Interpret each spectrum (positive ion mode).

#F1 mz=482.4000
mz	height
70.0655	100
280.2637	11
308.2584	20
Ranked ion formulas (unconfirmed): C32H52NO2+, score 0.89. The first would be C32H51NO2 as [M+H]+. Under C32H52NO2+: peaks explained: 308.2584 C19H34NO2+, 280.2637 C18H34NO+, 70.0655 C4H8N+. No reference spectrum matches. tR 7.1 min.

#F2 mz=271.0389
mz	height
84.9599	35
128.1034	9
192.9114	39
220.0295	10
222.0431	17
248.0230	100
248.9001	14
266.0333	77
Reads as metal adduct ion. (p = 0.66). tR 2.4 min.

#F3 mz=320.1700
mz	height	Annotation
91.0545	12	C7H7+
136.0619	60	C5H6N5+
148.0621	17	C6H6N5+
158.8231	9
180.1019	16	C10H14NO2+
195.1137	11	C10H15N2O2+
196.0965	12	C10H14NO3+
204.1246	100	C10H14N5+
294.9666	9
302.1475	9
303.1972	8
Ion C15H22N5O3+, likely [M+H]+ of C15H21N5O3; structure open. (p = 0.95). tR 3.0 min.
Structure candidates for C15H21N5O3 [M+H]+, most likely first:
- CC(C)=CCNc1ncnc2c1ncn2C1CC(O)C(CO)O1 (30%)
- 5  -Deoxy-deoxyzeatin riboside, CC(C)=CCNc1ncnc2c1ncn2C1OC(C)C(O)C1O (4%)
- none of these (66%)

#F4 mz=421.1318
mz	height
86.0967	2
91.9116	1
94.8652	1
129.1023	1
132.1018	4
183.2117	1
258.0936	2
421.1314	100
By mass alone: 132.1018 C6H14NO2+, 129.1023 C6H13N2O+, 86.0967 C5H12N+. Often a marker: 86.0967 (leucine or isoleucine immonium); isomers are possible. No formula scored well. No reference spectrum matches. tR 0.4 min.

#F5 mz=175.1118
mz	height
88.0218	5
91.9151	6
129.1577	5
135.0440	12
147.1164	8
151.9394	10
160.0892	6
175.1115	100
Ion formula C12H15O+; adduct and structure open. This ion alone may not settle the call. tR 7.6 min.

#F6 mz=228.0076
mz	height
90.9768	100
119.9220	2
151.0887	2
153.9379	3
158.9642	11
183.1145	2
Reads as inorganic or metal-containing ion. (p = 0.65). tR 9.5 min.

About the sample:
Organism: Rattus norvegicus
Acquired on: Q Exactive
Preparation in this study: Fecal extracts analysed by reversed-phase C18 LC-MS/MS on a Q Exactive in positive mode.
Setting: normal light-dark cycle
Treatment: prebiotic diet
Material: feces
Dataset: ONR Primary - Rat - fecal
MassIVE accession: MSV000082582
